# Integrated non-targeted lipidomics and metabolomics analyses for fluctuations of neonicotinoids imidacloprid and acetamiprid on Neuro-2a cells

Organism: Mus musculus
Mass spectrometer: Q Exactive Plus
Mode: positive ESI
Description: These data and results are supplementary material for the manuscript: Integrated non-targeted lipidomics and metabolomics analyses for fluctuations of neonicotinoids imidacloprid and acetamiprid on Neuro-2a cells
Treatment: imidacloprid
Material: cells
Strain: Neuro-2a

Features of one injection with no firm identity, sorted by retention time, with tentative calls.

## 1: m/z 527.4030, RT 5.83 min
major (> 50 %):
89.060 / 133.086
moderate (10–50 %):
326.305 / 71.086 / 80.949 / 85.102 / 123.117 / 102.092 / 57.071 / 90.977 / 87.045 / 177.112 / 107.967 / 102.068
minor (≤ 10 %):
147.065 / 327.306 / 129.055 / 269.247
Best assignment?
Fragments with one fitting formula: 102.092 C5H12NO+, 89.060 C4H9O2+, 87.045 C4H7O2+, 85.102 C6H13+, 71.086 C5H11+, 57.071 C4H9+. Possible markers: 89.060 (polyethylene glycol unit). Formula: undetermined. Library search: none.

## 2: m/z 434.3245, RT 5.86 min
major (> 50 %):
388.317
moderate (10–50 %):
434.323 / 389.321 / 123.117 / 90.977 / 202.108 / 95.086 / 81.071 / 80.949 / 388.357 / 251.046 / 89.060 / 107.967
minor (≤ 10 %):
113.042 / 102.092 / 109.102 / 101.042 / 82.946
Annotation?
Fragments with one fitting formula: 109.102 C8H13+, 102.092 C5H12NO+, 95.086 C7H11+, 89.060 C4H9O2+, 81.071 C6H9+. Formula: undetermined. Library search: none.

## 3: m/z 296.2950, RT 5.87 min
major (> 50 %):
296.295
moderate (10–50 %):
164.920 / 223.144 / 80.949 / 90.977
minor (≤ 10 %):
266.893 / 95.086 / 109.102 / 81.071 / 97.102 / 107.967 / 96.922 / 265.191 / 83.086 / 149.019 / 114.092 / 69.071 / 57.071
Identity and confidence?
Tentative composition C19H38NO+. Possibly formed in the source.

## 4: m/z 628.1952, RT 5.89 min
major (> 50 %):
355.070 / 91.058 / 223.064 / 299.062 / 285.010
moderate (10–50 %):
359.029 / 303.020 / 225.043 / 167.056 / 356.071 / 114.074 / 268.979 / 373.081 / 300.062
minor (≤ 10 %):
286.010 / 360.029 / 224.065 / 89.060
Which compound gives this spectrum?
Likely siloxane background ion.

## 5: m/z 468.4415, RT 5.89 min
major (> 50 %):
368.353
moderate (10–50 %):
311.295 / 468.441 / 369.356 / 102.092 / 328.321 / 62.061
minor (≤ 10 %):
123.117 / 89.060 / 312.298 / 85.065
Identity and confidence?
[M+H]+ of C29H57NO3; a weak lead is CCCCCCCCCCCCCCCCCC(=O)OCCN1C(C)(C)CC(O)CC1(C)C or something close to it.
Peak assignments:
- 468.441: C29H58NO3+ (precursor)
- 368.353: C23H46NO2+
- 328.321: C20H42NO2+
- 311.295: C20H39O2+
- 102.092: C5H12NO+
- 85.065: C5H9O+
- 62.061: C2H8NO+
Ranked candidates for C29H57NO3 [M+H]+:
- CCCCCCCCCCCCCCCCCC(=O)OCCN1C(C)(C)CC(O)CC1(C)C, p=0.60
- not listed, p=0.40

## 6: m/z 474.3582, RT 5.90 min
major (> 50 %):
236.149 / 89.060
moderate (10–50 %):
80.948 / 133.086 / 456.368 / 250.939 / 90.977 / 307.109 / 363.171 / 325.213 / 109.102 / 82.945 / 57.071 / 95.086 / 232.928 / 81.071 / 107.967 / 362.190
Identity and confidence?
Tentative composition C29H48NO4+. This spectrum alone may not be enough to confirm it. Some main peaks are unassigned, so the spectrum may be mixed.

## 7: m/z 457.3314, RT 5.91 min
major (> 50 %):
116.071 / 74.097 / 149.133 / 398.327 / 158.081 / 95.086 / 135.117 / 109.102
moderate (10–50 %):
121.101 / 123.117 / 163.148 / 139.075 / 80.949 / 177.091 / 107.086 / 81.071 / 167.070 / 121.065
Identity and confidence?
Fragments with one fitting formula: 163.148 C12H19+, 149.133 C11H17+, 135.117 C10H15+, 121.101 C9H13+, 116.071 C5H10NO2+, 109.102 C8H13+, 107.086 C8H11+, 95.086 C7H11+, 81.071 C6H9+, 74.097 C4H12N+. Formula: undetermined. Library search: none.

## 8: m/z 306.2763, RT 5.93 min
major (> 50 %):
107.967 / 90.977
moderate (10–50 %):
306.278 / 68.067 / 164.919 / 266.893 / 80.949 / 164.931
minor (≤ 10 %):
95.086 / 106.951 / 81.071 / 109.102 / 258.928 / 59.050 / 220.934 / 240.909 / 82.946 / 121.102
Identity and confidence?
Fragments with one fitting formula: 95.086 C7H11+, 81.071 C6H9+, 59.050 C3H7O+. Formula: undetermined. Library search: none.
